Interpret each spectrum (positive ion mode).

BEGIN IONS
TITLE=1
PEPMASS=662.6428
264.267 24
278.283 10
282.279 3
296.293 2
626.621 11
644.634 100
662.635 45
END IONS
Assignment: Tentatively the lipid Cer 43:2;O2 (C43H83NO3, [M+H]+). Estimated probability 0.58. Retention time: 8.6 min.
Fragment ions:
- 264.267 C18H34N+
- 626.621 C43H80NO+ loss of 2 H2O
- 644.634 C43H82NO2+ loss of H2O

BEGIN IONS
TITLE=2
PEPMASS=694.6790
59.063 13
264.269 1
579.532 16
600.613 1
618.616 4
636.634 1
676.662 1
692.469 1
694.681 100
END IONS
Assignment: Reads as inorganic or metal-containing ion. Estimated probability 0.80. Retention time: 8.7 min.

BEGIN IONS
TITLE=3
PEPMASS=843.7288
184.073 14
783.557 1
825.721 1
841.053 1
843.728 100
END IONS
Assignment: Ion C49H100N2O6P+, likely [M+H]+ of C49H99N2O6P; structure open. Estimated probability 0.88. Retention time: 8.8 min.
Fragment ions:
- 184.073 C5H15NO4P+
- 825.721 C49H98N2O5P+ loss of H2O
- 843.728 C49H100N2O6P+ (precursor)

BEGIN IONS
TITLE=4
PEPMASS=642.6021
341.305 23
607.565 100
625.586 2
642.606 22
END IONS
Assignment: Ion formula probably C39H80NO5+. Retention time: 8.9 min.
Fragment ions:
- 341.305 C21H41O3+
- 607.565 C39H75O4+ loss of H2O + NH3
- 642.606 C39H80NO5+ (precursor)

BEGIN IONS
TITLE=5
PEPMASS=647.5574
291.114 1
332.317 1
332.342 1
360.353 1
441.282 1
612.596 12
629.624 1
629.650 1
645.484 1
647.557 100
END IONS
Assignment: Ion formula probably C39H76NaO5+. Retention time: 8.9 min.

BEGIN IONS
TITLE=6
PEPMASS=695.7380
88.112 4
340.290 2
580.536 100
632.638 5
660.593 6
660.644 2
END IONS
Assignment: Reads as inorganic or metal-containing ion. Estimated probability 0.80. Retention time: 8.9 min.

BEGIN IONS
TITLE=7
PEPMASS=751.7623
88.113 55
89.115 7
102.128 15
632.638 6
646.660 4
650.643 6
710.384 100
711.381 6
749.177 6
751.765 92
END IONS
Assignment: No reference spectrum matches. No confident formula. Low-mass fragments fit 102.128 C6H16N+, 88.113 C5H14N+. Retention time: 9.0 min.

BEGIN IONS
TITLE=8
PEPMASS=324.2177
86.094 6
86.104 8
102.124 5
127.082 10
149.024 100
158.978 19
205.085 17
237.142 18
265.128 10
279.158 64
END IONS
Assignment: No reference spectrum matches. Formula candidates: C18H30NO4+ 0.21. Retention time: 9.0 min.

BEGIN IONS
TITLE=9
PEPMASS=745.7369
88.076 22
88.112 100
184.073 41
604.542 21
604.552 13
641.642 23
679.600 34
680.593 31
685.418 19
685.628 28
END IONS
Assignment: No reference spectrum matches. No confident formula. Low-mass fragments fit 88.112 C5H14N+, 88.076 C4H10NO+. Retention time: 9.2 min.

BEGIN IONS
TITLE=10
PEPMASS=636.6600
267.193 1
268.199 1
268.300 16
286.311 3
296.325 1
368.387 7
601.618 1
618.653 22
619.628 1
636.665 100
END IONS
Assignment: [M+H]+ of C42H85NO2; a weak lead is N-[(2S,3R)-3-hydroxyoctadecan-2-yl]tetracosanamide, CCCCCCCCCCCCCCCCCCCCCCCC(=O)NC(C)C(O)CCCCCCCCCCCCCCC or something close to it. Estimated probability 0.53. Retention time: 9.3 min.
Fragment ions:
- 268.300 C18H38N+
- 286.311 C18H40NO+
- 368.387 C24H50NO+
- 618.653 C42H84NO+ loss of H2O
- 636.665 C42H86NO2+ (precursor)
Possible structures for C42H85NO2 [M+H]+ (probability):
- N-[(2S,3R)-3-hydroxyoctadecan-2-yl]tetracosanamide, CCCCCCCCCCCCCCCCCCCCCCCC(=O)NC(C)C(O)CCCCCCCCCCCCCCC: 0.53
- N-(1-hydroxyoctadecan-2-yl)tetracosanamide, CCCCCCCCCCCCCCCCCCCCCCCC(=O)NC(CO)CCCCCCCCCCCCCCCC: 0.05
- other: 0.42

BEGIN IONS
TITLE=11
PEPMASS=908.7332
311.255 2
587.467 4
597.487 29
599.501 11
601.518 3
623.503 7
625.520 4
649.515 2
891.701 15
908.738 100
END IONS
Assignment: Ion C57H98NO7+, likely [M+NH4]+ of C57H94O7; structure open. Estimated probability 0.96. Retention time: 9.4 min.
Fragment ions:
- 587.467 C37H63O5+
- 597.487 C39H65O4+
- 599.501 C39H67O4+
- 601.518 C39H69O4+
- 623.503 C41H67O4+
- 625.520 C41H69O4+
- 908.738 C57H98NO7+ (precursor)

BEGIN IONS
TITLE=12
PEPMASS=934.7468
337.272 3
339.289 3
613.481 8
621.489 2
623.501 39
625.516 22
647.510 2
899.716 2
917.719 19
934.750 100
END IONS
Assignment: Ion C59H100NO7+, likely [M+NH4]+ of C59H96O7; structure open. Estimated probability 0.89. Retention time: 9.5 min.
Fragment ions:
- 337.272 C21H37O3+
- 339.289 C21H39O3+
- 613.481 C39H65O5+
- 621.489 C41H65O4+
- 623.501 C41H67O4+
- 625.516 C41H69O4+
- 899.716 C59H95O6+ loss of H2O + NH3
- 917.719 C59H97O7+ loss of NH3
- 934.750 C59H100NO7+ (precursor)

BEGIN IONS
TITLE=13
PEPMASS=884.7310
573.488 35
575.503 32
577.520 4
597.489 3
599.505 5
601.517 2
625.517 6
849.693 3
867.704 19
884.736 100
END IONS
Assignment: Ion formula probably C55H98NO7+. Retention time: 9.6 min.
Fragment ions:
- 573.488 C37H65O4+
- 575.503 C37H67O4+
- 577.520 C37H69O4+
- 597.489 C39H65O4+
- 599.505 C39H67O4+
- 601.517 C39H69O4+
- 625.517 C41H69O4+
- 849.693 C55H93O6+ loss of H2O + NH3
- 867.704 C55H95O7+ loss of NH3
- 884.736 C55H98NO7+ (precursor)

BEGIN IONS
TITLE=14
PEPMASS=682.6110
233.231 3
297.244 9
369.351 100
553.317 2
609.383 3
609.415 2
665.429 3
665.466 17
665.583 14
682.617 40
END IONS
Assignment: Probably CE 18:2;O, C45H76O3, as [M+NH4]+. A better scan would help confirm this. Estimated probability 0.88. Retention time: 9.6 min.
Fragment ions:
- 369.351 C27H45+
- 665.583 C45H77O3+ loss of NH3
- 682.617 C45H80NO3+ (precursor)

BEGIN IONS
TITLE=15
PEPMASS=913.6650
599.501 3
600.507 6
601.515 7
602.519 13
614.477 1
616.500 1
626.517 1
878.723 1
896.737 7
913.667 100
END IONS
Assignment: Ion formula probably C57H94KO6+. Retention time: 9.7 min.
Fragment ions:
- 599.501 C39H67O4+
- 600.507 C41H69K+•
- 602.519 C41H71K+•
- 913.667 C57H94KO6+ (precursor)

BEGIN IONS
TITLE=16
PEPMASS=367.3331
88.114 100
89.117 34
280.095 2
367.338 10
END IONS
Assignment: Ion formula probably C27H43+. May be an in-source fragment. Some main peaks are unassigned, so the spectrum may be mixed. Retention time: 9.7 min.

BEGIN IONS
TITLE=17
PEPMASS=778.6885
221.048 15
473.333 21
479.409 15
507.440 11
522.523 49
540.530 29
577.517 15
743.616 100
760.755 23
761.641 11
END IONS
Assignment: Composition C48H92NO6+; not identified further. Retention time: 9.7 min.

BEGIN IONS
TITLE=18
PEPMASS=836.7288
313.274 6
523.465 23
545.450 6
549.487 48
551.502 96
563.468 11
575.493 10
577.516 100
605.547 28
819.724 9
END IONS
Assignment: Ion formula probably C51H98NO7+. Estimated probability 0.67. Retention time: 9.8 min.
Fragment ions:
- 313.274 C19H37O3+
- 549.487 C35H65O4+
- 551.502 C35H67O4+
- 563.468 C35H63O5+
- 575.493 C36H65NO4+•
- 577.516 C37H69O4+

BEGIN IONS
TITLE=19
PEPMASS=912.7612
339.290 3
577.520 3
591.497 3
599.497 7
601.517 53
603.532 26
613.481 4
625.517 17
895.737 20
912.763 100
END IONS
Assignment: Ion formula probably C57H102NO7+. Retention time: 9.8 min.
Fragment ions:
- 339.290 C21H39O3+
- 577.520 C37H69O4+
- 591.497 C37H67O5+
- 601.517 C39H69O4+
- 603.532 C39H71O4+
- 613.481 C39H65O5+
- 625.517 C41H69O4+
- 895.737 C57H99O7+ loss of NH3
- 912.763 C57H102NO7+ (precursor)

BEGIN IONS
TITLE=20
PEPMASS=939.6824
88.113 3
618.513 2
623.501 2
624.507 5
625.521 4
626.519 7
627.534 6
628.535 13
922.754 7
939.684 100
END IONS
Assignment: Ion formula probably C59H96KO6+. Retention time: 9.9 min.
Fragment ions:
- 618.513 C41H71KO+•
- 625.521 C41H69O4+
- 626.519 C43H71K+•
- 627.534 C41H71O4+
- 628.535 C43H73K+•
- 939.684 C59H96KO6+ (precursor)

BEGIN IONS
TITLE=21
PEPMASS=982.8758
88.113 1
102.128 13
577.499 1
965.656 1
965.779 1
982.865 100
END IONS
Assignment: Ion formula probably C63H116NO6+. Class: Glycerolipids. A better scan would help confirm this. Estimated probability 0.81. Retention time: 10.2 min.

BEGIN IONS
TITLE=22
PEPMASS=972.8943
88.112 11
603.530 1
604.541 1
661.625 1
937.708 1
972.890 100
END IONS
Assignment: Ion formula probably C62H118NO6+. Estimated probability 0.85. Retention time: 10.7 min.

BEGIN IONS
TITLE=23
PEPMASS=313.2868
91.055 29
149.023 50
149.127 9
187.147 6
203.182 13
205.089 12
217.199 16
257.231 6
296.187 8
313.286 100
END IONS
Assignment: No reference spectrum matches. No confident formula. Low-mass fragments fit 91.055 C7H7+. Often a marker: 91.055 (benzyl or tropylium); isomers are possible. Retention time: 10.7 min.

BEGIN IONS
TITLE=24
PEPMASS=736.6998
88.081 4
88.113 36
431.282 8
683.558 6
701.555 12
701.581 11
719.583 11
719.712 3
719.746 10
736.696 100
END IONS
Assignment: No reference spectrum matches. No confident formula. Low-mass fragments fit 88.113 C5H14N+. Retention time: 10.7 min.

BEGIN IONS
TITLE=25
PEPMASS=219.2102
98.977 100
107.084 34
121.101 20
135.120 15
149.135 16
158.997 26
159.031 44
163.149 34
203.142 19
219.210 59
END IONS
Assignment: Ion formula probably C16H27+. This spectrum alone may not be enough to confirm it. Retention time: 10.9 min.

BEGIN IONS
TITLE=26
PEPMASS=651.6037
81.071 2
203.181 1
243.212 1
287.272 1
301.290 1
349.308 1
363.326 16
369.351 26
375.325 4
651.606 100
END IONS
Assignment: Tentatively the lipid CE 18:1 (C45H78O2, [M+H]+). Estimated probability 0.60. Retention time: 10.9 min.
Fragment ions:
- 81.071 C6H9+
- 243.212 C18H27+
- 363.326 C24H43O2+
- 369.351 C27H45+
- 375.325 C25H43O2+
- 651.606 C45H79O2+ (precursor)

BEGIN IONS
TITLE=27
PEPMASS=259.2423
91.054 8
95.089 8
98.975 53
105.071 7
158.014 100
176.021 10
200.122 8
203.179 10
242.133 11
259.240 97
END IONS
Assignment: Ion formula probably C19H31+. A better scan would help confirm this. Some main peaks are unassigned, so the spectrum may be mixed. Retention time: 10.9 min.

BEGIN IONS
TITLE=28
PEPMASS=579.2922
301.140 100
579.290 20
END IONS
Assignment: Ion formula probably C32H44NaO8+. A better scan would help confirm this. Estimated probability 0.80. Retention time: 11.1 min.
Fragment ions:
- 301.140 C16H22NaO4+
- 579.290 C32H44NaO8+ (precursor)

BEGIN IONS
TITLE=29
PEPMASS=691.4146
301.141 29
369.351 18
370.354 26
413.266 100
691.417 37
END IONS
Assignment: Ion formula probably C40H60NaO8+. Estimated probability 0.68. Retention time: 11.2 min.
Fragment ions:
- 301.141 C16H22NaO4+
- 691.417 C40H60NaO8+ (precursor)

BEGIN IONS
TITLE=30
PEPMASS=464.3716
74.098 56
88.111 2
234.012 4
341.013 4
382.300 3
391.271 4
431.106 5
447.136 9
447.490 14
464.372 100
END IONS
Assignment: Ion formula probably C28H50NO4+. A better scan would help confirm this. Retention time: 11.3 min.

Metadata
Organism: Homo sapiens
Study design: Plasma from bariatric weight loss clinic patients with different glycemic status (normoglycemic, pre-diabetic, diabetic) and with or without neuropathy was profiled by untargeted metabolomics. The design allows comparing glycemic groups and neuropathy status.
This injection: neuropathy: absent; method: reversed-phase LC-MS positive mode QTOF; clinical group: diabetic; material: plasma
Project: Metabolomics Workbench ST000743 - GNPS - Metabolomics of bariatric weight loss
Accession: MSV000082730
